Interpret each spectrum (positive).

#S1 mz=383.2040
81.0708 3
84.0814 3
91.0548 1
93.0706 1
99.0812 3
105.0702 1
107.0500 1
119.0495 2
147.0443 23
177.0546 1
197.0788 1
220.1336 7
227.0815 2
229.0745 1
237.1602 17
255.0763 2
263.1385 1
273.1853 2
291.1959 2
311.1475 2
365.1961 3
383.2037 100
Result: Small ions: 105.0702 C8H9+, 99.0812 C6H11O+, 93.0706 C7H9+, 91.0548 C7H7+, 84.0814 C5H10N+, 81.0708 C6H9+. Eluted at 294 s.

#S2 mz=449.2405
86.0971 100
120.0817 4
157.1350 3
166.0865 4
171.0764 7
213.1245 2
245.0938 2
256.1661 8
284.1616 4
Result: Small ions: 171.0764 C7H11N2O3+, 86.0971 C5H12N+. Often a marker: 86.0971 (leucine or isoleucine immonium); isomers are possible. Eluted at 304 s.

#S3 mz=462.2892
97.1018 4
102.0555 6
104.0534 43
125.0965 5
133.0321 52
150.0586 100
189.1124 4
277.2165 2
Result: Tentative composition C23H44NO6S+. Eluted at 306 s.
Peaks: 97.1018 = C7H13+; 102.0555 = C4H8NO2+; 104.0534 = C4H10NS+; 125.0965 = C8H13O+; 133.0321 = C5H9O2S+; 150.0586 = C5H12NO2S+

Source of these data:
Species: Mus musculus
Instrument: Q Exactive
Study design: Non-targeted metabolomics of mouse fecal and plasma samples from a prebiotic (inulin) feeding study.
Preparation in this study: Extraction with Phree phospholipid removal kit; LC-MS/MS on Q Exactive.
Sample metadata: treatment: inulin prebiotic; extract: Phree phospholipid removal kit
Project: Plasma and Fecal Samples
Keywords: metabolomics, plasma
